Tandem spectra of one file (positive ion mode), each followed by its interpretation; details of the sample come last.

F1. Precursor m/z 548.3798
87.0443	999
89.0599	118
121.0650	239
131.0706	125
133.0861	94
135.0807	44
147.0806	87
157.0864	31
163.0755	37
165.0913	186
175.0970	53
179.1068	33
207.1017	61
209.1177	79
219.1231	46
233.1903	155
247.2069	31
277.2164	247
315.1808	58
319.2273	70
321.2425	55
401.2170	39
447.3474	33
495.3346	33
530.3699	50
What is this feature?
Low-mass fragments fit 133.0861 C6H13O3+, 131.0706 C6H11O3+, 121.0650 C8H9O+, 89.0599 C4H9O2+, 87.0443 C4H7O2+. Observed at 609 s.

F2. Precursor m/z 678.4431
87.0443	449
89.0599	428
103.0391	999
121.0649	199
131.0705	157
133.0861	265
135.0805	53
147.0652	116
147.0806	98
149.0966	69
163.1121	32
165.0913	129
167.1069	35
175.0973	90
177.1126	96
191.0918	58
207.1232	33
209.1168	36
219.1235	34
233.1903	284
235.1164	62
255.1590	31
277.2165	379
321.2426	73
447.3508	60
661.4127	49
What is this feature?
Low-mass fragments fit 149.0966 C10H13O+, 135.0805 C9H11O+, 133.0861 C6H13O3+, 131.0705 C6H11O3+, 121.0649 C8H9O+, 103.0391 C4H7O3+, 89.0599 C4H9O2+, 87.0443 C4H7O2+. Commonly read as 133.0861 (polyethylene glycol unit), 89.0599 (polyethylene glycol unit), though other structures fit. Observed at 620 s.

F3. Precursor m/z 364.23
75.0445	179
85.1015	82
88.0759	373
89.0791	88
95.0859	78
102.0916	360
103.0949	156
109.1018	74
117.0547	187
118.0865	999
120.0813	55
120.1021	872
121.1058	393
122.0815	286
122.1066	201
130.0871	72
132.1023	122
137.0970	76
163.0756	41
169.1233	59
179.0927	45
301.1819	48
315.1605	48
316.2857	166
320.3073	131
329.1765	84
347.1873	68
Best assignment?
Low-mass fragments fit 169.1233 C10H17O2+, 137.0970 C9H13O+, 132.1023 C6H14NO2+, 130.0871 C6H12NO2+, 122.0815 C4H12NO3+, 120.1021 C5H14NO2+, 120.0813 C8H10N+, 118.0865 C5H12NO2+, 117.0547 C5H9O3+, 109.1018 C8H13+, 102.0916 C5H12NO+, 95.0859 C7H11+, 88.0759 C4H10NO+, 85.1015 C6H13+, 75.0445 C3H7O2+. Observed at 565 s.

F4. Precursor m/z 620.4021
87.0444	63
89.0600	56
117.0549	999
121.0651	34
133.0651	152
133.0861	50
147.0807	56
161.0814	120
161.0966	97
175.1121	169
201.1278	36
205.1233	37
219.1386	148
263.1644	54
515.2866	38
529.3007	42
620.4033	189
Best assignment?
Low-mass fragments fit 161.0814 C7H13O4+, 133.0861 C6H13O3+, 117.0549 C5H9O3+, 89.0600 C4H9O2+, 87.0444 C4H7O2+. Observed at 580 s.

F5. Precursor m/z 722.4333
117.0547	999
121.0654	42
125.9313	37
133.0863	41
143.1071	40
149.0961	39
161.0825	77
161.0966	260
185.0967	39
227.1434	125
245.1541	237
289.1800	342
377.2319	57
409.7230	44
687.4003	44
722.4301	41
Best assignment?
Low-mass fragments fit 161.0825 C8H9N4+, 117.0547 C5H9O3+. Observed at 553 s.

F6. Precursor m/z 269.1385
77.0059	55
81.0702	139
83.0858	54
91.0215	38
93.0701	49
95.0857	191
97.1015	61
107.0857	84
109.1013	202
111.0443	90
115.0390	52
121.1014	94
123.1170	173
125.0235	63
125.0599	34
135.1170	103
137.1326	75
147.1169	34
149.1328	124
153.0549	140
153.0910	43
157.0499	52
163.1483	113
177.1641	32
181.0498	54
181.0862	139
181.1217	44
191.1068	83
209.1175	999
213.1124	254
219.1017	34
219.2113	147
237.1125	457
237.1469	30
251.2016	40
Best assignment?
Low-mass fragments fit 163.1483 C12H19+, 157.0499 C7H9O4+, 153.0549 C8H9O3+, 149.1328 C11H17+, 137.1326 C10H17+, 135.1170 C10H15+, 125.0235 C6H5O3+, 123.1170 C9H15+, 121.1014 C9H13+, 115.0390 C5H7O3+, 111.0443 C6H7O2+, 109.1013 C8H13+, 107.0857 C8H11+, 97.1015 C7H13+, 95.0857 C7H11+, 83.0858 C6H11+, 81.0702 C6H9+. Observed at 606 s.

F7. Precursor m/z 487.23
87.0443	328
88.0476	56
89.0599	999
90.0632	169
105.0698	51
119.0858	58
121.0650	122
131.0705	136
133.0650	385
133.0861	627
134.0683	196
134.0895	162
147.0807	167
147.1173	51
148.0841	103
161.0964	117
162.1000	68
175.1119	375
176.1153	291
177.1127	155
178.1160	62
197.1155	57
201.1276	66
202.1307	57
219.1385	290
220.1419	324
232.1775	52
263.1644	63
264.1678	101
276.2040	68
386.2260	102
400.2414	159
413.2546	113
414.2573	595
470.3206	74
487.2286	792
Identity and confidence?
Low-mass fragments fit 147.1173 C11H15+, 133.0861 C6H13O3+, 131.0705 C6H11O3+, 121.0650 C8H9O+, 119.0858 C9H11+, 105.0698 C8H9+, 89.0599 C4H9O2+, 87.0443 C4H7O2+. Commonly read as 133.0861 (polyethylene glycol unit), 89.0599 (polyethylene glycol unit), though other structures fit. Observed at 613 s.

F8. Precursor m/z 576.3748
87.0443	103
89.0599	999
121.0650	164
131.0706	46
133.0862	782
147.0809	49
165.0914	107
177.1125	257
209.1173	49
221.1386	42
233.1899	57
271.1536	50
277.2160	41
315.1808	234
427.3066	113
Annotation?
Low-mass fragments fit 165.0914 C10H13O2+, 133.0862 C6H13O3+, 121.0650 C8H9O+, 89.0599 C4H9O2+, 87.0443 C4H7O2+. Commonly read as 133.0862 (polyethylene glycol unit), 89.0599 (polyethylene glycol unit), though other structures fit. Observed at 598 s.

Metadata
Source given for the study: environmental samples
Instrument: Q Exactive
Sample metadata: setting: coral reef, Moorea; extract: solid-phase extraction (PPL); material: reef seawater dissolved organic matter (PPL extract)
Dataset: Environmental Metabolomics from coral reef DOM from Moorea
